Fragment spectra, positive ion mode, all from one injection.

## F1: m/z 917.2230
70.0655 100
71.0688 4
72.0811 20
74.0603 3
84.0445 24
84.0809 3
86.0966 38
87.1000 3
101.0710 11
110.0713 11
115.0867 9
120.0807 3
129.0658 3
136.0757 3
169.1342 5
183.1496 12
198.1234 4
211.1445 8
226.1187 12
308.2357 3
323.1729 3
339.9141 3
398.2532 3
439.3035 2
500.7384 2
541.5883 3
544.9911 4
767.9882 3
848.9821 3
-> Low-mass fragments fit 115.0867 C5H11N2O+, 110.0713 C5H8N3+, 101.0710 C4H9N2O+, 86.0966 C5H12N+, 84.0445 C4H6NO+, 72.0811 C4H10N+, 70.0655 C4H8N+. No formula scored well. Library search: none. Observed at 269 s.

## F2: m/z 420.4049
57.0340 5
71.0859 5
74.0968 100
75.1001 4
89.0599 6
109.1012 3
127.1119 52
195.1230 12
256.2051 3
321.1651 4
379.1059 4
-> Low-mass fragments fit 127.1119 C8H15O+, 89.0599 C4H9O2+, 74.0968 C4H12N+, 71.0859 C5H11+. No formula scored well. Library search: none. Observed at 386 s.

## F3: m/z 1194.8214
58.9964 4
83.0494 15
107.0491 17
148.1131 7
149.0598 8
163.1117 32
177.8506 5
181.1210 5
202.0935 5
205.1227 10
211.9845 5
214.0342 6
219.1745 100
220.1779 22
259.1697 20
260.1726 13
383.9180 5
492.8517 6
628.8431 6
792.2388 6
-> [M+NH4]+ of C73H108O12, probably Antioxidant 1010, CC(C)(C)c1cc(CCC(=O)OCC(COC(=O)CCc2cc(C(C)(C)C)c(O)c(C(C)(C)C)c2)(COC(=O)CCc2cc(C(C)(C)C)c(O)c(C(C)(C)C)c2)COC(=O)CCc2cc(C(C)(C)C)c(O)c(C(C)(C)C)c2)cc(C(C)(C)C)c1O. Observed at 411 s.
Assigned peaks: 83.0494 = C5H7O+ | 107.0491 = C7H7O+ hydroxybenzyl | 149.0598 = C9H9O2+ | 163.1117 = C11H15O+ | 205.1227 = C13H17O2+ | 214.0342 = C8H8NO6+ | 219.1745 = C15H23O+ from *Cc1cc(C(C)(C)C)c(O)c(C(C)(C)C)c1 | 259.1697 = C17H23O2+
Candidates for C73H108O12 [M+NH4]+, with the chance of each: Antioxidant 1010, CC(C)(C)c1cc(CCC(=O)OCC(COC(=O)CCc2cc(C(C)(C)C)c(O)c(C(C)(C)C)c2)(COC(=O)CCc2cc(C(C)(C)C)c(O)c(C(C)(C)C)c2)COC(=O)CCc2cc(C(C)(C)C)c(O)c(C(C)(C)C)c2)cc(C(C)(C)C)c1O, p=71% | other, p=29%

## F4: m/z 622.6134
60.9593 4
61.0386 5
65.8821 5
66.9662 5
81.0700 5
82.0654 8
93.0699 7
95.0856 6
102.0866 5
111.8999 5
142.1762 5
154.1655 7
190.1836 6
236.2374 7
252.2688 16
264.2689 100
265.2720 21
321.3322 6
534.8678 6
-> Likely formula C40H79NO3 ([M+H]+, ion C40H80NO3+). Class: Sphingolipids. A better scan would help confirm this. Observed at 446 s.
Assigned peaks: 81.0700 = C6H9+ | 82.0654 = C5H8N+ | 93.0699 = C7H9+ | 95.0856 = C7H11+ | 236.2374 = C16H30N+ | 252.2688 = C17H34N+ | 264.2689 = C18H34N+

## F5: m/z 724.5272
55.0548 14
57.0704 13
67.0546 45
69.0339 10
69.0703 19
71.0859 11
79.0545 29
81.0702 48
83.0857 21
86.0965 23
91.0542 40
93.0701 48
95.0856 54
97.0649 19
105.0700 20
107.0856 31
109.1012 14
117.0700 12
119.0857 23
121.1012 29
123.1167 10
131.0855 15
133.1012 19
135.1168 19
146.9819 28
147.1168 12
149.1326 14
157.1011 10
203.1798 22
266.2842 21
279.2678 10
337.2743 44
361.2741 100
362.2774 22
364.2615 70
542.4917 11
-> Composition C41H75NO7P+; not identified further. Class: Glycerophospholipids. A better scan would help confirm this. Observed at 488 s.
Assigned peaks: 55.0548 = C4H7+ | 57.0704 = C4H9+ | 67.0546 = C5H7+ | 69.0339 = C4H5O+ | 69.0703 = C5H9+ | 71.0859 = C5H11+ | 79.0545 = C6H7+ | 81.0702 = C6H9+ | 83.0857 = C6H11+ | 86.0965 = C5H12N+ | 91.0542 = C7H7+ | 93.0701 = C7H9+ | 95.0856 = C7H11+ | 97.0649 = C6H9O+ | 105.0700 = C8H9+ | 107.0856 = C8H11+ | 109.1012 = C8H13+ | 117.0700 = C9H9+ | 119.0857 = C9H11+ | 121.1012 = C9H13+ | 123.1167 = C9H15+ | 131.0855 = C10H11+ | 133.1012 = C10H13+ | 135.1168 = C10H15+ | 147.1168 = C11H15+ | 149.1326 = C11H17+ | 157.1011 = C12H13+ | 203.1798 = C15H23+ | 266.2842 = C18H36N+ | 279.2678 = C19H35O+ | 337.2743 = C21H37O3+ | 361.2741 = C23H37O3+ | 364.2615 = C18H39NO4P+

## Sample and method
Instrument: Q Exactive
Run type: blank
Method: no injection blank
